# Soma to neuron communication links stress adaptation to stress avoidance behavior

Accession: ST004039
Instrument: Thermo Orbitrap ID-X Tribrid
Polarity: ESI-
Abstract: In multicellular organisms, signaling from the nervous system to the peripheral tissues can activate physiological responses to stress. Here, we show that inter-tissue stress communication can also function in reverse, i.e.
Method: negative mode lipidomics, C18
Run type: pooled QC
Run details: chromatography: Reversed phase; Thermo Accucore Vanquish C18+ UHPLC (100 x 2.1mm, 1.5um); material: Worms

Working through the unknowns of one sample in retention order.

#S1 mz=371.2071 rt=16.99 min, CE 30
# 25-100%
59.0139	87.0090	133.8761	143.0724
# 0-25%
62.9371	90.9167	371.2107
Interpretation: Ion formula probably C19H31O7-. This scan alone may not settle the call. Confidence 0.88. The spectrum may be mixed.
Fragment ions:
371.2107 C19H31O7- (precursor)
87.0090 C3H3O3-
59.0139 C2H3O2-

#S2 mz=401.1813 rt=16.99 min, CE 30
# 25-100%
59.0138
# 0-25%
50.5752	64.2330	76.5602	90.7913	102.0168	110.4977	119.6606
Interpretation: The ion is C19H29O9-. This scan alone may not settle the call. Some main peaks are unassigned, so the spectrum may be mixed. The spectrum may be mixed.

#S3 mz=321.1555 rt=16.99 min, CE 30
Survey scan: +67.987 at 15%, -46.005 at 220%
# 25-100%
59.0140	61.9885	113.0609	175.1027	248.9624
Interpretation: Ion formula probably C14H25O8-. Confidence 0.54.
Fragment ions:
113.0609 C6H9O2-
59.0140 C2H3O2-

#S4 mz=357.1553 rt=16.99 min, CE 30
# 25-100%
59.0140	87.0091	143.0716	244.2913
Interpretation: Ion formula probably C17H25O8-. Confidence 0.77. The spectrum may be mixed.
Fragment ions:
143.0716 C7H11O3-
87.0091 C3H3O3-
59.0140 C2H3O2-

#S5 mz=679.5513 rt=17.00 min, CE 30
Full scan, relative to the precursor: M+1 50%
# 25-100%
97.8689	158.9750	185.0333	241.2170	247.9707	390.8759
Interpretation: Ion formula probably C41H75O7-.

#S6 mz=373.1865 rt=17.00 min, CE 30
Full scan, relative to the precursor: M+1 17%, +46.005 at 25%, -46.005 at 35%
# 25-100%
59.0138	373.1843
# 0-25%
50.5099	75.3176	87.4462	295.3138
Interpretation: The ion is C18H29O8-. This scan alone may not settle the call. Confidence 0.95.
Fragment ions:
373.1843 C18H29O8- (precursor)
59.0138 C2H3O2-

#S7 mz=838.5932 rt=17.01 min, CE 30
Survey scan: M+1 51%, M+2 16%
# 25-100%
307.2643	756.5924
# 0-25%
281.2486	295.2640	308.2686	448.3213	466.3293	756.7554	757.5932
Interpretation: Tentatively the lipid PC O-38:5 (C46H84NO7P, [M+HCOO]-). Confidence 0.58.
Fragment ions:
756.5924 C43H83NO7P- loss of C4H2O2
466.3293 C23H49NO6P-
448.3213 C30H42NO2-
307.2643 C20H35O2-
295.2640 C19H35O2-
281.2486 C18H33O2-

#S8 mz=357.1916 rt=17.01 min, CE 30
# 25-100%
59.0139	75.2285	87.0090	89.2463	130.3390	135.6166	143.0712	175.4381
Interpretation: The ion is C18H29O7-. Confidence 0.99. The spectrum may be mixed.
Fragment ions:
143.0712 C7H11O3-
87.0090 C3H3O3-
59.0139 C2H3O2-

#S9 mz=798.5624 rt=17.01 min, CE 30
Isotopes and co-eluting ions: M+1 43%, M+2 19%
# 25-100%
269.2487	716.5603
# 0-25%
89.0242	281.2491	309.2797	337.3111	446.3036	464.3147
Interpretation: Tentatively the lipid PE O-36:1 (C41H82NO7P, [M-H+HCOONa]-). This ion alone may not settle the call. Confidence 0.55.
Fragment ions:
716.5603 C40H79NO7P- loss of C2H3NaO2
464.3147 C23H47NO6P-
446.3036 C23H45NO5P-
337.3111 C22H41O2-
309.2797 C20H37O2-
281.2491 C18H33O2-
269.2487 C17H33O2-
89.0242 C3H5O3-

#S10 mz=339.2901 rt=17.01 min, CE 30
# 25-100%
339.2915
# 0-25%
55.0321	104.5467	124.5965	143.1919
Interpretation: Ion formula probably C21H39O3-. This scan alone may not settle the call. The spectrum may be mixed.

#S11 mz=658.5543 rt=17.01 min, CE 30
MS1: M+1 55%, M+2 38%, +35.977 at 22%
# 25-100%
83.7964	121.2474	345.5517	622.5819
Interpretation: The ion is C39H77ClNO4-. This ion alone may not settle the call. Some main peaks are unassigned, so the spectrum may be mixed.

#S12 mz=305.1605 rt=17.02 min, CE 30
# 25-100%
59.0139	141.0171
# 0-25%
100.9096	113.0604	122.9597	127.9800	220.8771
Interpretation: Ion formula probably C14H25O7-. This scan alone may not settle the call. The spectrum may be mixed.

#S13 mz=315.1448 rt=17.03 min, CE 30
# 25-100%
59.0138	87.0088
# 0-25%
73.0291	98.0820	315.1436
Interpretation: Ion formula probably C15H23O7-. Confidence 0.85. The spectrum may be mixed.
Fragment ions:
315.1436 C15H23O7- (precursor)
87.0088 C3H3O3-
73.0291 C3H5O2-
59.0138 C2H3O2-

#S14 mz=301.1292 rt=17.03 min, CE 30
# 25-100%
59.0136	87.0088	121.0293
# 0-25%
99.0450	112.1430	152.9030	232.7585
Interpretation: Ion formula probably C14H21O7-. Confidence 0.87. The spectrum may be mixed.
Fragment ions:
121.0293 C7H5O2-
99.0450 C5H7O2-
87.0088 C3H3O3-
59.0136 C2H3O2-

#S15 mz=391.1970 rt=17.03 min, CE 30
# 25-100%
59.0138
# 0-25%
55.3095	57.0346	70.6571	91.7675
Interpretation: The ion is C18H31O9-. This scan alone may not settle the call. Confidence 0.92. The spectrum may be mixed.
Fragment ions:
59.0138 C2H3O2-
57.0346 C3H5O-

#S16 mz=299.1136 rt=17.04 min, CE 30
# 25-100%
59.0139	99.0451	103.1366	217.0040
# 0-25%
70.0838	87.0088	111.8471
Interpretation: Ion formula probably C14H19O7-. This scan alone may not settle the call. The spectrum may be mixed.

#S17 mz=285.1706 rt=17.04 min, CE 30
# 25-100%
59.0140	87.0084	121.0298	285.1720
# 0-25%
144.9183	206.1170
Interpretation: Ion formula probably C15H25O5-. Confidence 0.89. The spectrum may be mixed.
Fragment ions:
285.1720 C15H25O5- (precursor)
121.0298 C7H5O2-
87.0084 C3H3O3-
59.0140 C2H3O2-

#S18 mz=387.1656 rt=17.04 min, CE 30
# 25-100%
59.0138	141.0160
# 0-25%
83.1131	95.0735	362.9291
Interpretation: Ion formula probably C18H27O9-. Confidence 0.87. The spectrum may be mixed.
Fragment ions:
59.0138 C2H3O2-

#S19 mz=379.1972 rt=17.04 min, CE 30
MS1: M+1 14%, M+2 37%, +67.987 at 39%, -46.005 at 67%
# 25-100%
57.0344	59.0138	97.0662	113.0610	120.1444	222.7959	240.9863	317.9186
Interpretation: The ion is C17H31O9-. This scan alone may not settle the call. Confidence 0.94.
Fragment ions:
113.0610 C6H9O2-
97.0662 C6H9O-
59.0138 C2H3O2-
57.0344 C3H5O-
